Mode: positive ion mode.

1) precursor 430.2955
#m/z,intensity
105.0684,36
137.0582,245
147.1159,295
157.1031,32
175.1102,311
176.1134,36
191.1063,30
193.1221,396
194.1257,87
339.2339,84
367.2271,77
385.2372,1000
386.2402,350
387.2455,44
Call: Precursor loses C2H7N to 385.2372. Fragments with one fitting formula: 147.1159 C11H15+. Formula candidates: C26H40NO4+ (score 0.73, explains 72%). The first would be C26H39NO4 as [M+H]+. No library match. Eluted at 441 s.

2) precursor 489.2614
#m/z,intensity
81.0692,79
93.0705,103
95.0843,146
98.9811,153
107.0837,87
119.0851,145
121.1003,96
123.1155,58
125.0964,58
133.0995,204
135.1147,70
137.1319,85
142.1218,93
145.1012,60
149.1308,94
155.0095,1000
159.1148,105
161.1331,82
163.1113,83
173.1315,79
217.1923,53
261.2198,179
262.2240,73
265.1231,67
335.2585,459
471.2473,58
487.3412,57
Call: Best ion formula, uncertain: C24H42O8P+. Class: Glycerophospholipids. Eluted at 393 s.

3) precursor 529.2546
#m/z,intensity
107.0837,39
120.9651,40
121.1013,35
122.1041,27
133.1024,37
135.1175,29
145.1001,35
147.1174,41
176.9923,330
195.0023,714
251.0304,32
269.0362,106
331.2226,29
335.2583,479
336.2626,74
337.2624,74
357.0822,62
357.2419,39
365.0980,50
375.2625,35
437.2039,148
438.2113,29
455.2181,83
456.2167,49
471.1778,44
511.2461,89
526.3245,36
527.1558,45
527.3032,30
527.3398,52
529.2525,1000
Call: Tentatively the lipid LPG 18:3 (C24H43O9P, [M+Na]+). Eluted at 393 s.

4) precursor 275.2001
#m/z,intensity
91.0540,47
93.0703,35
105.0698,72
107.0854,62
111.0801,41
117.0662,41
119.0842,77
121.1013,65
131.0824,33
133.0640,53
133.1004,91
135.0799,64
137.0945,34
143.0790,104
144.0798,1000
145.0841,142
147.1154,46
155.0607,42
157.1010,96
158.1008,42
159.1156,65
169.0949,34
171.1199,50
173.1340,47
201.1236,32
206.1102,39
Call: Best ion formula, uncertain: C18H27O2+. Another ion of the same compound would help confirm this. Much of the strong signal is not assigned to this ion. Eluted at 362 s.

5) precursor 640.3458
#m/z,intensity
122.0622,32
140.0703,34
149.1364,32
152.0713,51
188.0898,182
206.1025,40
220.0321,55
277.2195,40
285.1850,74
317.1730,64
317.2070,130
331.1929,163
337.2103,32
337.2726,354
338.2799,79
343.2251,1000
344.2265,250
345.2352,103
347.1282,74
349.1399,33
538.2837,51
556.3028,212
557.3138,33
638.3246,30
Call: Tentatively CCCCCC=CCC=CCCCCCCCC(=O)OCC(O)COP(=O)(O)OCCNCC1(O)OCC(O)C(O)C1O or a related isomer (C29H54NO12P, [M+H]+). Class: Glycerophospholipids. A better scan would help confirm this. Eluted at 402 s.
Chance of each structure for C29H54NO12P [M+H]+: CCCCCC=CCC=CCCCCCCCC(=O)OCC(O)COP(=O)(O)OCCNCC1(O)OCC(O)C(O)C1O, p=0.40 | CCCCCC=CCC=CCCCCCCCC(=O)OC(CO)COP(=O)(O)OCCNCC1(O)OCC(O)C(O)C1O, p=0.25 | Hexosyl LPE 18:2, CCCCCC=CCC=CCCCCCCCC(=O)OC(CO)COP(=O)(O)OCCNC1OC(CO)C(O)C(O)C1O, p=0.05 | other, p=0.30

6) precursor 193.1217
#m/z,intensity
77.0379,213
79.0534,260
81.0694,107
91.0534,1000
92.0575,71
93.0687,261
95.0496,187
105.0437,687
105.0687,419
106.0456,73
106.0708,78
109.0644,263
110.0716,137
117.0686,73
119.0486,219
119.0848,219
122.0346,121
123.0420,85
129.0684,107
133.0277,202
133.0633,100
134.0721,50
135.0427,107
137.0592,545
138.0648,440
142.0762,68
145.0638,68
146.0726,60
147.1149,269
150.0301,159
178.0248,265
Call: Precursor loses CH2O2 to 147.1149, C4H8 to 137.0592. Tentatively Senkyunolide A, CCCCC1OC(=O)C2=C1CCC=C2 (C12H16O2, [M+H]+). Eluted at 353 s.
Chance of each structure for C12H16O2 [M+H]+: Senkyunolide A, CCCCC1OC(=O)C2=C1CCC=C2, p=0.55 | 3-butan-2-yl-4,5-dihydro-3H-2-benzofuran-1-one, CCC(C)C1OC(=O)C2=C1CCC=C2, p=0.05 | other, p=0.40

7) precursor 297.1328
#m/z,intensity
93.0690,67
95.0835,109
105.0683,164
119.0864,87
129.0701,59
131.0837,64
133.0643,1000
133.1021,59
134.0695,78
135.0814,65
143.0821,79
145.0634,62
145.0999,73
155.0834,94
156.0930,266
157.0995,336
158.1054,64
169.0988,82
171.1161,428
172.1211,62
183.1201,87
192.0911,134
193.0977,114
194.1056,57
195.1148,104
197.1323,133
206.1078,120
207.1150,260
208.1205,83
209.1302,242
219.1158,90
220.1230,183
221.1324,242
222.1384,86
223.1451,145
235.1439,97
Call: Best ion formula, uncertain: C15H21O6+. Eluted at 362 s.

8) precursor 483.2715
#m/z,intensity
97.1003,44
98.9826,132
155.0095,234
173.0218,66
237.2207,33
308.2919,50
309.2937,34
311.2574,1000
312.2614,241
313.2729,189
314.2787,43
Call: Tentatively the lipid LPG 16:1 (C22H43O9P, [M+H]+). Eluted at 418 s.

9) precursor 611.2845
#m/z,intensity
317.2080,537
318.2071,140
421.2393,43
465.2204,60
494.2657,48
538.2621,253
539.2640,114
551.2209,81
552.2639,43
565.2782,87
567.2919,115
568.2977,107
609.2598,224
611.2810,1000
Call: Precursor loses CO2 to 567.2919, CH2O2 to 565.2782. Best ion formula, uncertain: C35H39N4O6+. Class: Tetrapyrroles and derivatives. Eluted at 437 s.
Chance of each structure for C35H38N4O6 [M+H]+: CCC1c2cc3[nH]c4c(c3C)C(=O)C(C(=O)O)c4c3nc(cc4[nH]c(cc(n2)C1C)c(C(C)=O)c4C)C(C)C3CCC(=O)OC, p=0.08 | C=Cc1c(C)c2cc3nc(c(CC(=O)OC)c4nc(cc5[nH]c(cc1[nH]2)c(C)c5CC)C(C)=C4C(=O)O)C(CCC(=O)O)C3C, p=0.07 | C=CC1=C(C)C(C=c2[nH]c(=Cc3[nH]c(C=C4NC(=O)C(C)=C4C=C)c(C)c3CCC(=O)OC)c(CCC(=O)OC)c2C)=NC1=O, p=0.06 | other, p=0.79

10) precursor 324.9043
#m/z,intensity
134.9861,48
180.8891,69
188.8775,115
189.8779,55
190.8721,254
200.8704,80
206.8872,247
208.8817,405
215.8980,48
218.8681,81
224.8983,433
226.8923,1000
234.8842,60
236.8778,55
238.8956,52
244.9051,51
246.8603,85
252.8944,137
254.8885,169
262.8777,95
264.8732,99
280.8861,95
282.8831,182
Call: Likely inorganic or metal-containing ion. Eluted at 800 s.

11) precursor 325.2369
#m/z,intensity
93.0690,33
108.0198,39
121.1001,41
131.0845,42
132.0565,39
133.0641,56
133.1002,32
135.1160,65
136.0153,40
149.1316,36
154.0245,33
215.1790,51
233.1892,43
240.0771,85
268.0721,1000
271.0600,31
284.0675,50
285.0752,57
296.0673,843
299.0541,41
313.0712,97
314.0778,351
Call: The ion is C19H33O4+. A better scan would help confirm this. Much of the strong signal is not assigned to this ion. Eluted at 380 s.

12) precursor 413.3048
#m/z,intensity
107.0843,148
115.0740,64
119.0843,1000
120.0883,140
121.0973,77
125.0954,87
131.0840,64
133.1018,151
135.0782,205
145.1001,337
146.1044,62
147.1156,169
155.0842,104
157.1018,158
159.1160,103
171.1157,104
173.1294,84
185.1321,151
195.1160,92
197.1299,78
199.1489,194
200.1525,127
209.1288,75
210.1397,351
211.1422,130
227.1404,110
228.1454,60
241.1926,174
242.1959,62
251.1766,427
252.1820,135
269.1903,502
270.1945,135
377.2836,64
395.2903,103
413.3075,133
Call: Precursor loses H2O to 395.2903. Ion C27H41O3+, likely [M+H]+ of C27H40O3; structure open. Eluted at 380 s.
Chance of each structure for C27H40O3 [M+H]+: CC1CCC2(OC1)OC1CC3C4CC=C5CCCCC5(C)C4C(=O)CC3(C)C1C2C (in silico), p=0.05 | CC1CCC2(OC1)OC1C=C3C4CC=C5CC(O)CCC5(C)C4CCC3(C)C1C2C, p=0.04 | CC1CCC2(OC1)OC1CC3C4CC(=O)C5CC=CCC5(C)C4CCC3(C)C1C2C, p=0.04 | other, p=0.87

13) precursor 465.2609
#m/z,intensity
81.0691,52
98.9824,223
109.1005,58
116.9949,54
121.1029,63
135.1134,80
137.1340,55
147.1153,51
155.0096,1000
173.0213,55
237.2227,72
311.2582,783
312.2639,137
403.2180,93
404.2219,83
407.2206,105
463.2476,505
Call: Tentatively the lipid LPG 16:1 (C22H43O9P, [M+H-H2O]+). Eluted at 415 s.

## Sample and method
Source given for the study: food metagenome
Instrument: maXis
Study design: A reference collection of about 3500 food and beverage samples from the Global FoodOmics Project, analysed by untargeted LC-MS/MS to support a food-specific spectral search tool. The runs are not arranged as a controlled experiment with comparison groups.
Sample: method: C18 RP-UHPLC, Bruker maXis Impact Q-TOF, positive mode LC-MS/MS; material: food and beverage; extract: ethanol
Dataset: Global Foodomics dataset 3500
Keywords: food
